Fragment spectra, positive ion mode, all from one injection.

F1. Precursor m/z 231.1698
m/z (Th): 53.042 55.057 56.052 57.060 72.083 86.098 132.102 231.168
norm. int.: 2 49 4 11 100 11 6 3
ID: Best ion formula, uncertain: C11H23N2O3+. This spectrum alone may not be enough to confirm it. Some main peaks are unassigned, so the spectrum may be mixed. Observed at 211 s.

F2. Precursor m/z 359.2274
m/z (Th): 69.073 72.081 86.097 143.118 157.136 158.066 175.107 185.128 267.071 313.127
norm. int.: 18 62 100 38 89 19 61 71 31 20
annotation: - [C4H10N+] [C5H12N+] [C7H15N2O+] - - [C7H15N2O3+] [C9H17N2O2+] - -
ID: Best ion formula, uncertain: C16H31N4O5+. Observed at 211 s.
Candidates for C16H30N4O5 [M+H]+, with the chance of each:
CC(C)CC(N)C(=O)NC(C)C(=O)NCC(=O)NC(C(=O)O)C(C)C 0.13
something else 0.87

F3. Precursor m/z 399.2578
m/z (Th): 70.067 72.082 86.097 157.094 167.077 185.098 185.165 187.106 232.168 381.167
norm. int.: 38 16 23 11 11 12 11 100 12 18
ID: The ion is C19H35N4O5+. This scan alone may not settle the call. Observed at 211 s.

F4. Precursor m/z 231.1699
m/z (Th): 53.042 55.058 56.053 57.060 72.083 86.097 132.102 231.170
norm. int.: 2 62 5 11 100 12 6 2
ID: Best ion formula, uncertain: C11H23N2O3+. This spectrum alone may not be enough to confirm it. Some main peaks are unassigned, so the spectrum may be mixed. Observed at 212 s.

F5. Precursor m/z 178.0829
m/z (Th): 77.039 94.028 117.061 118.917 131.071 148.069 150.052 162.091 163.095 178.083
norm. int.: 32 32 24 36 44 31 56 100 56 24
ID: The ion is C8H13NNaO2+. This ion alone may not settle the call. Observed at 213 s.

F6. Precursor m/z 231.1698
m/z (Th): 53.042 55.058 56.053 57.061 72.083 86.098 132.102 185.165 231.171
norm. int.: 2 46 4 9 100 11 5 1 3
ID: Best ion formula, uncertain: C11H23N2O3+. This spectrum alone may not be enough to confirm it. Some main peaks are unassigned, so the spectrum may be mixed. Observed at 213 s.

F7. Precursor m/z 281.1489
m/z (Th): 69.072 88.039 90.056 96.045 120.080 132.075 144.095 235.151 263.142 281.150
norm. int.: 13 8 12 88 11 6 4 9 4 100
annotation: - [C3H6NO2+] [C3H8NO2+] [C5H6NO+] [C8H10N+] - - - - [precursor]
ID: Best ion formula, uncertain: C14H21N2O4+. This ion alone may not settle the call. Observed at 213 s.

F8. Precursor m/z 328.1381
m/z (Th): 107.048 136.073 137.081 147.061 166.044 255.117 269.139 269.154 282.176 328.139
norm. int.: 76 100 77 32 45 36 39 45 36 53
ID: Best ion formula, uncertain: C15H22NO7+. Observed at 214 s.

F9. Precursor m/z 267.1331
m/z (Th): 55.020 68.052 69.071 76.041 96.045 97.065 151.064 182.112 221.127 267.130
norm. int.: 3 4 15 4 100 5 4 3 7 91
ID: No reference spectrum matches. Tentative formulas, best first: C13H19N2O4+ 0.32. Low-mass fragments fit 96.045 C5H6NO+. Observed at 215 s.

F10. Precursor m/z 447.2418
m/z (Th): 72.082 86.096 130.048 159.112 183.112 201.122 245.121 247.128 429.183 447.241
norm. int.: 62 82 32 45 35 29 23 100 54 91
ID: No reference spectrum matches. Formula: undetermined. Low-mass fragments fit 86.096 C5H12N+, 72.082 C4H10N+. Commonly read as 86.096 (leucine or isoleucine immonium), though other structures fit. Observed at 216 s.

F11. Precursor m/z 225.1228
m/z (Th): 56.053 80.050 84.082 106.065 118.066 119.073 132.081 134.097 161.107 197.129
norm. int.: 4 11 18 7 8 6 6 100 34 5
annotation: - [C5H6N+] - [C7H8N+] [C8H8N+] - [C9H10N+ loss of C2H7NO3] [C9H12N+ loss of C2H5NO3] [C10H13N2+ loss of CH2O2 + H2O] [C10H17N2O2+ loss of CO]
ID: Best ion formula, uncertain: C11H17N2O3+. Observed at 217 s.

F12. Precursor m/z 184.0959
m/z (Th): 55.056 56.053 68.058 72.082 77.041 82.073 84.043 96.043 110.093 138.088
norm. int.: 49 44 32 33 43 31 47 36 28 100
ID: Ion C9H14NO3+, likely [M+H]+ of C9H13NO3; structure open. Some main peaks are unassigned, so the spectrum may be mixed. Observed at 218 s.

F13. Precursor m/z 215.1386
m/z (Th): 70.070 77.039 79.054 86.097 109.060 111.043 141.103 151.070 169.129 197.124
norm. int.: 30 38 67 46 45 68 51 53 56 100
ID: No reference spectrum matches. Formula: undetermined. Precursor loses C5H7NO3 to 86.097. Low-mass fragments fit 86.097 C5H12N+, 79.054 C6H7+. Commonly read as 86.097 (leucine or isoleucine immonium), though other structures fit. Observed at 218 s.

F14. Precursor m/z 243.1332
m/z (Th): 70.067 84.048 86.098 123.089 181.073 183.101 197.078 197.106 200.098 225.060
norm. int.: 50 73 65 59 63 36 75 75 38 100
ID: Best ion formula, uncertain: C11H19N2O4+. This spectrum alone may not be enough to confirm it. Some main peaks are unassigned, so the spectrum may be mixed. Observed at 218 s.

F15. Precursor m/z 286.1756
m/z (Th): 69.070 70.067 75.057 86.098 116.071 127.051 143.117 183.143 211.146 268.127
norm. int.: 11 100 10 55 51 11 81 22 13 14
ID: Best ion formula, uncertain: C13H24N3O4+. This scan alone may not settle the call. Observed at 220 s.

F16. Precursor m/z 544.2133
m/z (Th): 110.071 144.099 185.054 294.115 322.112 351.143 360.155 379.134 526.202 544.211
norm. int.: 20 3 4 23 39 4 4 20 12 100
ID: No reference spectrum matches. Formula: undetermined. Observed at 220 s.

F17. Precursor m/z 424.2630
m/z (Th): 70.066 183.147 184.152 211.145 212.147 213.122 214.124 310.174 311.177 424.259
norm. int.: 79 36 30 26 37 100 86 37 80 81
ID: The ion is C21H35N4O5+. The selected precursor is its M+1 isotope peak. Observed at 221 s.

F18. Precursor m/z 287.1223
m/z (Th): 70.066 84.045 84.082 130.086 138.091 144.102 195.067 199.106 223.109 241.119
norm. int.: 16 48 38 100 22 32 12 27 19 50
annotation: - [C4H6NO+] [C5H10N+] [C6H12NO2+] [C8H12NO+] [C7H14NO2+] - - [C11H15N2O3+ loss of CH2O2 + H2O] [C11H17N2O4+ loss of CH2O2]
ID: Ion C12H19N2O6+, likely [M+H]+ of C12H18N2O6; structure open. Likely class: Carboxylic acids and derivatives. Observed at 223 s.

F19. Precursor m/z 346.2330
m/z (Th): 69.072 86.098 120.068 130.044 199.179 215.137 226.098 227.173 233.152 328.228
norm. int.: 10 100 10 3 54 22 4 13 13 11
annotation: - [C5H12N+] [C7H8N2+•] - - - - - [C13H19N3O+•] -
ID: Ion C16H32N3O5+, likely [M+H]+ of C16H31N3O5; structure open. Likely class: Polypeptides. This scan alone may not settle the call. Observed at 226 s.

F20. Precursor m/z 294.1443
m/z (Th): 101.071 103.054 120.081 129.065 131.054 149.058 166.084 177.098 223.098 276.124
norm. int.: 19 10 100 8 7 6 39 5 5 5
annotation: [C4H9N2O+] [C8H7+] [C8H10N+] [C5H9N2O2+] - - - - [C12H15O4+ loss of C2H5N3] -
ID: Likely Ala-Gly-Phe, CC(N)C(=O)NCC(=O)NC(Cc1ccccc1)C(=O)O or a close isomer (C14H19N3O4, [M+H]+). Likely class: Polypeptides. Observed at 228 s.
Candidates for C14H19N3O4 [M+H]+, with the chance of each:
Ala-Gly-Phe, CC(N)C(=O)NCC(=O)NC(Cc1ccccc1)C(=O)O 0.72
something else 0.28

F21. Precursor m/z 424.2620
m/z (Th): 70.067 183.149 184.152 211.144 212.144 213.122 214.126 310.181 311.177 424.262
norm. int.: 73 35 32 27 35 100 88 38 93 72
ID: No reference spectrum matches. Tentative formulas, best first: C22H38N3O3S+ 0.11. Observed at 229 s.

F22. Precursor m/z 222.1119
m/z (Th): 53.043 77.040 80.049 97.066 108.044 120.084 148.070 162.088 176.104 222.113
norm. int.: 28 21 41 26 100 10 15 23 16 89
annotation: - - [C5H6N+] [C6H9O+] [C6H6NO+] - - - - [precursor]
ID: Ion C12H16NO3+, likely [M+H]+ of C12H15NO3; structure open. Observed at 230 s.

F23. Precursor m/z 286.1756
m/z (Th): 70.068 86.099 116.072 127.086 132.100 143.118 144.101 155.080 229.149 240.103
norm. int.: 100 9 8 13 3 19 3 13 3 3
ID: Best ion formula, uncertain: C13H24N3O4+. This scan alone may not settle the call. Some main peaks are unassigned, so the spectrum may be mixed. Observed at 231 s.

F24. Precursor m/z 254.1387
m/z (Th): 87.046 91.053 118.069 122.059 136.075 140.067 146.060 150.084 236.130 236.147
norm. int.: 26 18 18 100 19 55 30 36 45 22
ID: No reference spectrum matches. Formula: undetermined. Precursor loses H2O to 236.130. Observed at 234 s.

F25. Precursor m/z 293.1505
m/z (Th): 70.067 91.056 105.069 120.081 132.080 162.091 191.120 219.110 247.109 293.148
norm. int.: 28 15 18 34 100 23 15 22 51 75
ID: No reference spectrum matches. Formula: undetermined. Precursor loses C2H6O to 247.109. Low-mass fragments fit 132.080 C9H10N+, 120.081 C8H10N+. Commonly read as 120.081 (phenylalanine immonium), though other structures fit. Observed at 234 s.

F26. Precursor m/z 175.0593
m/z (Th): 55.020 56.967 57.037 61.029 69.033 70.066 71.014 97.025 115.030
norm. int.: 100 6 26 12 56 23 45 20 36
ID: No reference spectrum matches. Formula: undetermined. Low-mass fragments fit 70.066 C4H8N+, 61.029 C2H5O2+. Commonly read as 70.066 (proline immonium), though other structures fit. Observed at 236 s.

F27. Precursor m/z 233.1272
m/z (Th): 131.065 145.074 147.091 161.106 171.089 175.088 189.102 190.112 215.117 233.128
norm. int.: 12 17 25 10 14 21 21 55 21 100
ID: Best ion formula, uncertain: C13H17N2O2+. This scan alone may not settle the call. Observed at 236 s.

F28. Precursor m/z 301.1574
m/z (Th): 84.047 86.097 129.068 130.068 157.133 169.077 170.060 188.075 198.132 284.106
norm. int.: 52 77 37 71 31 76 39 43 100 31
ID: Best ion formula, uncertain: C13H22N3O5+. The selected precursor is its M+1 isotope peak. Observed at 236 s.

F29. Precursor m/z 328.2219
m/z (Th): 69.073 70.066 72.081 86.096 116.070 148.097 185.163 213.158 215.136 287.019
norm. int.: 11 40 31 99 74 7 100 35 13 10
annotation: - [C4H8N+] [C4H10N+] [C5H12N+] [C5H10NO2+] [C6H14NO3+] - - - -
ID: Best ion formula, uncertain: C16H30N3O4+. This ion alone may not settle the call. Observed at 238 s.

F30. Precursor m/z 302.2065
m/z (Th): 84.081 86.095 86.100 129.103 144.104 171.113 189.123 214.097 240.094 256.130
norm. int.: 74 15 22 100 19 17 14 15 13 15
annotation: [C5H10N+] - - [C6H13N2O+] - [C8H15N2O2+] [C8H17N2O3+] - - -
ID: Best ion formula, uncertain: C14H28N3O4+. Observed at 239 s.
Candidates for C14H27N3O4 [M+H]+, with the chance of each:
CC(=O)NC(CC(C)C)C(=O)NC(CCCCN)C(=O)O 0.18
COC(=O)C(=O)C(CC(C)C)NC(=O)C(N)CCCCN 0.03
something else 0.79

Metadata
Source given for the study: vinegar
Instrument: Agilent 5977B,  TripleTOF5600
Material: commercial vinegar
Title: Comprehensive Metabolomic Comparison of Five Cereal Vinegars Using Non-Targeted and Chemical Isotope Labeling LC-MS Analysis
Tags: GC-MS, LC-MS
